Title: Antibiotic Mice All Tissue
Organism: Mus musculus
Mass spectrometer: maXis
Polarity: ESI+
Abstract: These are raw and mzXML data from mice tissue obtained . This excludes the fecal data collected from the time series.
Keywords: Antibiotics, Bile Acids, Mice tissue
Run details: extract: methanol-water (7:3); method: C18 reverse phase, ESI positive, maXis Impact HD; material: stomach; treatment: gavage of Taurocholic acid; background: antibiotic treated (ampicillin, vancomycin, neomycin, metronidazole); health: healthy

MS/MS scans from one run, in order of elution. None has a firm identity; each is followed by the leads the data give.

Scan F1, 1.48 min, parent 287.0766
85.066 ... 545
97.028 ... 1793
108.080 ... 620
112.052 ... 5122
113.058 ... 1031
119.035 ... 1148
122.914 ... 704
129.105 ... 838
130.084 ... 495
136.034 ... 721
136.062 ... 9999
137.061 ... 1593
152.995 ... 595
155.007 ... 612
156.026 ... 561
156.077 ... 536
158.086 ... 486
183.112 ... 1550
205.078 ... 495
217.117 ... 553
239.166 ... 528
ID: Low-mass fragments fit 108.080 C7H10N+, 97.028 C5H5O2+.

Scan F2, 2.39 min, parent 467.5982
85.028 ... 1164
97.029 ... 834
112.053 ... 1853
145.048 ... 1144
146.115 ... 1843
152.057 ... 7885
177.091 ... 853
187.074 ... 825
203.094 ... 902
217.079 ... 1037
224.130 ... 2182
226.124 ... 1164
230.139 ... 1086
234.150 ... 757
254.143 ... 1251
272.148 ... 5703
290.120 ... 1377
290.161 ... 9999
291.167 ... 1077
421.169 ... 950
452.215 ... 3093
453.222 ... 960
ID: Low-mass fragments fit 85.028 C4H5O2+.

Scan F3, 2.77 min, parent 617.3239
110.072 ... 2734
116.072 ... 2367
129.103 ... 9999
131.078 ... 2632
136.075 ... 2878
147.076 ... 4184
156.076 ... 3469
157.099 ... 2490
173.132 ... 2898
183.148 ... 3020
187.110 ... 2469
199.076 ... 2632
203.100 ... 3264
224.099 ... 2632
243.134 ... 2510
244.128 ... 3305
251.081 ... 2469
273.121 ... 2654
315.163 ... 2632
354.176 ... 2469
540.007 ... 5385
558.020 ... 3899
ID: Low-mass fragments fit 173.132 C13H17+, 156.076 C6H10N3O2+, 147.076 C5H11N2O3+.

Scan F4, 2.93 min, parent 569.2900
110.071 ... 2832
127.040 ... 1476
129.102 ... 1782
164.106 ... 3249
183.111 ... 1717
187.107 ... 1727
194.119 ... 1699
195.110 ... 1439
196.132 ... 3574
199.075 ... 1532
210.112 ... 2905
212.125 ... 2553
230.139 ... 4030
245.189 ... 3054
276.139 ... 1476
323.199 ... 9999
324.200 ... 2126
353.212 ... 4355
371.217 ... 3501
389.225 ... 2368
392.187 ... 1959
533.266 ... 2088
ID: Precursor loses C6H12O6 to 389.225.

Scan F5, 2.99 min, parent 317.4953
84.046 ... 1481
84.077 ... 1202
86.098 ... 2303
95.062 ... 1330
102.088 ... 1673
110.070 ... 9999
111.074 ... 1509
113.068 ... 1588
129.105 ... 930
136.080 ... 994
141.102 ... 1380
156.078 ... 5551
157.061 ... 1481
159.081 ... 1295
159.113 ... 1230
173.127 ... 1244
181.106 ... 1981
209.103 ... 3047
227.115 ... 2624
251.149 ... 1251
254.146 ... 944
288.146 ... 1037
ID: No confident match or formula.

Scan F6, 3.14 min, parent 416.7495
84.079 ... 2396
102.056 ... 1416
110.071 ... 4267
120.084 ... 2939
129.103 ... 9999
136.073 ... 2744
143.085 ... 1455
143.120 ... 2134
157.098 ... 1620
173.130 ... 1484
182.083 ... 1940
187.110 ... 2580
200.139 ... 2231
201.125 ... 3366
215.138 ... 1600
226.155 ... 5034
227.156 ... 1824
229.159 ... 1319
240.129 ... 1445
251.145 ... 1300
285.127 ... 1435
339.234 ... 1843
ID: Low-mass fragments fit 143.085 C11H11+, 129.103 C6H13N2O+.

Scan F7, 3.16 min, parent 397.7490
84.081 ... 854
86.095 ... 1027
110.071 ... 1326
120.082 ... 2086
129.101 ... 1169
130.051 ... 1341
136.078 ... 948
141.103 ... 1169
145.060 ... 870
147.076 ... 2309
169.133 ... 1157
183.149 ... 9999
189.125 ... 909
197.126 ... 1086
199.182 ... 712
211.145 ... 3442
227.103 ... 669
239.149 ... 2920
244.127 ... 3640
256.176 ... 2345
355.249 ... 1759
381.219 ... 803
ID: Low-mass fragments fit 169.133 C9H17N2O+, 147.076 C5H11N2O3+, 145.060 C5H9N2O3+, 110.071 C5H8N3+, 84.081 C5H10N+.

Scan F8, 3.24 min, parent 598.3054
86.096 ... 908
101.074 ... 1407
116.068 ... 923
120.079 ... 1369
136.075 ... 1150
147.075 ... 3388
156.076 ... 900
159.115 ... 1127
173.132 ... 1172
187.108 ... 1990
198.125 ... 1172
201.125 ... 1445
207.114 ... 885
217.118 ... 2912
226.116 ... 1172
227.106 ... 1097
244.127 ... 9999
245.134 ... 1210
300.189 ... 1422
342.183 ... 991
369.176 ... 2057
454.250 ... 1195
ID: Low-mass fragments fit 173.132 C13H17+, 156.076 C6H10N3O2+, 147.075 C5H11N2O3+, 86.096 C5H12N+.

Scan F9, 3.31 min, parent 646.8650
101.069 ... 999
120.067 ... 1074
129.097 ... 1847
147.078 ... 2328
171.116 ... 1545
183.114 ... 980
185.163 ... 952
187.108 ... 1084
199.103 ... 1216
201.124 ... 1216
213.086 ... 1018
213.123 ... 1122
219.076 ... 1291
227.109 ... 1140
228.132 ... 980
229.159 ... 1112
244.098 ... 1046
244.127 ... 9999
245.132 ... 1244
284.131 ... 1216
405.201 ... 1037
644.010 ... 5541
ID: Low-mass fragments fit 171.116 C13H15+.

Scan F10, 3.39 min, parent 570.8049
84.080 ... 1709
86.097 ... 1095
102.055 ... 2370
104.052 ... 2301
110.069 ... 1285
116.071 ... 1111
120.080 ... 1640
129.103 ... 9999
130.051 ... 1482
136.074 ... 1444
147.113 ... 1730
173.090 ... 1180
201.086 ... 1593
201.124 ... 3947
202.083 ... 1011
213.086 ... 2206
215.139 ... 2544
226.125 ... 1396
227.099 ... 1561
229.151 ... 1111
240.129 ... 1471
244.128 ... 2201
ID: Low-mass fragments fit 147.113 C6H15N2O2+, 120.080 C8H10N+, 102.055 C4H8NO2+, 84.080 C5H10N+.

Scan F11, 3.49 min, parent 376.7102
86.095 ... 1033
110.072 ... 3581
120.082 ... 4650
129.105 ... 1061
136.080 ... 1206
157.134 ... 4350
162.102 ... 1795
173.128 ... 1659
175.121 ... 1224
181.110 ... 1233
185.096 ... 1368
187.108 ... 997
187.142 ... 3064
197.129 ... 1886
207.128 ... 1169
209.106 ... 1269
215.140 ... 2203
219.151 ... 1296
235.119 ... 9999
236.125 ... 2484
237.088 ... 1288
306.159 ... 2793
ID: Low-mass fragments fit 173.128 C8H17N2O2+, 162.102 C9H12N3+, 86.095 C5H12N+.

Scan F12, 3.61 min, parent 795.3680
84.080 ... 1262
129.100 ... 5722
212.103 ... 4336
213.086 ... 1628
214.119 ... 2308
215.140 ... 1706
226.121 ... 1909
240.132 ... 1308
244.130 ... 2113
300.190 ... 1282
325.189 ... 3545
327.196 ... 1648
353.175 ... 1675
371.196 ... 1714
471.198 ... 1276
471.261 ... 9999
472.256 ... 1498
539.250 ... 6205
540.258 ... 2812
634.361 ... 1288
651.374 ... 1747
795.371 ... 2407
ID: Precursor loses C12H20O10 to 471.261. Low-mass fragments fit 84.080 C5H10N+.

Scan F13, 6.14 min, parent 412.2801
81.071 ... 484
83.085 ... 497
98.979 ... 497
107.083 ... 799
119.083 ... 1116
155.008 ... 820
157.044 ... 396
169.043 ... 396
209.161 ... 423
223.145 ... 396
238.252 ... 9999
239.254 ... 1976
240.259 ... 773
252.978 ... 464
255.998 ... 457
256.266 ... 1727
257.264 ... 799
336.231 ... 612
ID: Best ion formula, uncertain: C19H43NO6P+. Possibly formed in the source. Confidence 0.76.
Peak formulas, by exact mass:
- 83.085 C6H11+
- 238.252 C16H32N+ (loss of C3H11O6P)

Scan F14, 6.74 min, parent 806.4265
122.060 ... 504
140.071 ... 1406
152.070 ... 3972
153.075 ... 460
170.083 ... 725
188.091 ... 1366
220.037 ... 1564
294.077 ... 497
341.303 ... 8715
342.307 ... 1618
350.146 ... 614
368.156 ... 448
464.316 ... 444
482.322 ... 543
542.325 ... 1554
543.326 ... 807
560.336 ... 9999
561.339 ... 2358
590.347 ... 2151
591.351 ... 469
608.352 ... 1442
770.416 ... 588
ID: Low-mass fragments fit 140.071 C7H10NO2+, 122.060 C7H8NO+.

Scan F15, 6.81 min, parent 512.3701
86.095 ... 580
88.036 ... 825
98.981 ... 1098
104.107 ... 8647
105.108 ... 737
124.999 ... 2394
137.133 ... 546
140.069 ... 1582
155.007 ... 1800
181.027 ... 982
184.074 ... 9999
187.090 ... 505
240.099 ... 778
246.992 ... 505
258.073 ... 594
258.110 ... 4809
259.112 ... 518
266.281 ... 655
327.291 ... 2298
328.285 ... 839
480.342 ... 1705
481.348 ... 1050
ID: Ion C25H55NO7P+, likely [M+H]+ of C25H54NO7P; structure open. Class: Glycerophospholipids. Confidence 0.89.
Peak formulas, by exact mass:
- 86.095 C5H12N+
- 104.107 C5H14NO+
- 124.999 C2H6O4P+
- 184.074 C5H15NO4P+
- 240.099 C8H19NO5P+
- 258.073 C7H17NO7P+
- 258.110 C8H21NO6P+
- 327.291 C23H37N+•
- 328.285 C19H38NO3+ (loss of C6H17O4P)
- 480.342 C24H51NO6P+ (loss of CH4O)
Ranked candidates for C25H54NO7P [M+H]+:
- 19% 1-O-(2-methoxyhexadecyl)-glycerol-3-phosphocholine, CCCCCCCCCCCCCCC(COCC(O)COP(=O)([O-])OCC[N+](C)(C)C)OC
- 11% CCCCCCCCCCCCCCCC(OC)OCC(O)COP(=O)([O-])OCC[N+](C)(C)C (in silico)
- 3% CCCCCCCCCCCCCCCCC(O)OCC(O)COP(=O)([O-])OCC[N+](C)(C)C (in silico)
- 67% not listed

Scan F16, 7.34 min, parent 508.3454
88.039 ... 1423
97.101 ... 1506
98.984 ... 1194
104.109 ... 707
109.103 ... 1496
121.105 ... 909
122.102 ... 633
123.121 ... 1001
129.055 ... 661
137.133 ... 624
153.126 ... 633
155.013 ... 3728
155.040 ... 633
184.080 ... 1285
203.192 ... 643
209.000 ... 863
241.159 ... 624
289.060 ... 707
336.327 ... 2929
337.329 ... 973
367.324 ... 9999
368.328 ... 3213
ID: Precursor loses C2H8NO4P to 367.324. Low-mass fragments fit 129.055 C6H9O3+, 97.101 C7H13+, 88.039 C3H6NO2+.

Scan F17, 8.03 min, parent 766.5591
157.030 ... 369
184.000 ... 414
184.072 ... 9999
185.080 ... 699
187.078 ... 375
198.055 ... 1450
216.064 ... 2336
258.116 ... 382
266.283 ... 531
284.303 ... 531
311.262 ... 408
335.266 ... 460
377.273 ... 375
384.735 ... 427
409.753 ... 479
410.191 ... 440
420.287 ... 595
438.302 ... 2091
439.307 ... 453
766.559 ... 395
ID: Best ion formula, uncertain: C40H81NO10P+. Confidence 0.59.
Peak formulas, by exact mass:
- 184.000 C3H7NO6P+
- 184.072 C5H15NO4P+
- 185.080 C9H13O4+
- 198.055 C12H8NO2+
- 216.064 C12H10NO3+
- 266.283 C18H36N+
- 766.559 C40H81NO10P+ precursor

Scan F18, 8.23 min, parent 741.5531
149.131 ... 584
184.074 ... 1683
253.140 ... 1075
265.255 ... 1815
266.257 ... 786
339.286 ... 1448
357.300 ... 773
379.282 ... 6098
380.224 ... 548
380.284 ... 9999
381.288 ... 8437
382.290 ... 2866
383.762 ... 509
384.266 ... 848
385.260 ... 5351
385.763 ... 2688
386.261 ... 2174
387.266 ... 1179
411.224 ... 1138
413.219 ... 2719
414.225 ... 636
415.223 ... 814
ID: Best ion formula, uncertain: C41H78N2O7P+. This ion alone may not settle the call. Confidence 0.77.
Peak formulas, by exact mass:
- 149.131 C11H17+
- 184.074 C12H10NO+
- 379.282 C23H39O4+
- 385.260 C20H38N2O3P+
- 411.224 C17H36N2O7P+
- 413.219 C20H34N2O5P+

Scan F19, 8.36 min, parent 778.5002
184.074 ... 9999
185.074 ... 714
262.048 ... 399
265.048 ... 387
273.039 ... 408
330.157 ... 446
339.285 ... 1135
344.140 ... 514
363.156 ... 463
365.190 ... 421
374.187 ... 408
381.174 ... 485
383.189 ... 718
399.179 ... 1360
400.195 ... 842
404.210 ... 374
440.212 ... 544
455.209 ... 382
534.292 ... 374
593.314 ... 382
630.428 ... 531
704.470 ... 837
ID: Probably PS O-37:7, C43H72NO9P, as [M+H]+. Confidence 0.76.
Peak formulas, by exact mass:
- 184.074 C5H15NO4P+
- 273.039 C14H9O6+
- 344.140 C19H23NO3P+
- 365.190 C27H25O+
- 374.187 C21H29NO3P+
- 399.179 C23H27O6+
- 630.428 C37H61NO5P+ (loss of C6H12O4)

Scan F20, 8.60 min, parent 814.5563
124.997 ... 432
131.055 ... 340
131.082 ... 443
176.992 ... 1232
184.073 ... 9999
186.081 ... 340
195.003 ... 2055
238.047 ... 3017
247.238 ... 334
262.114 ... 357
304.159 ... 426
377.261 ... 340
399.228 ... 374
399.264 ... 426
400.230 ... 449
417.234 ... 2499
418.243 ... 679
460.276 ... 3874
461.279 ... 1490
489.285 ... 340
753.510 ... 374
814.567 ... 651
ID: Probably PC 36:4;O2, C44H80NO10P, as [M+H]+. Confidence 0.76.
Peak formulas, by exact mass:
- 184.073 C5H15NO4P+
- 238.047 C7H13NO6P+
- 399.264 C22H40O4P+

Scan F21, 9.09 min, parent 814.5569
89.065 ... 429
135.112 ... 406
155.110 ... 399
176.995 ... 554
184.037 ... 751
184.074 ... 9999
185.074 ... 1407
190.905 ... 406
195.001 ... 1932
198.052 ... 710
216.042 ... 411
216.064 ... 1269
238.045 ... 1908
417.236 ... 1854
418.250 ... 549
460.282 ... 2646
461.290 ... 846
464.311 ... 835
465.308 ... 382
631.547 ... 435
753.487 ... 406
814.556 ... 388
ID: Probably PC 36:4;O2, C44H80NO10P, as [M+H]+. Confidence 0.76.
Peak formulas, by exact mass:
- 176.995 C5H6O5P+
- 184.037 C4H11NO5P+
- 184.074 C5H15NO4P+
- 198.052 C5H13NO5P+
- 216.042 C8H11NO4P+
- 216.064 C12H10NO3+
- 238.045 C11H10O6+•
- 460.282 C23H43NO6P+
- 461.290 C27H41O6+
- 464.311 C23H47NO6P+
- 631.547 C37H75O7+ (loss of C7H6NO3P)
- 814.556 C44H81NO10P+ precursor
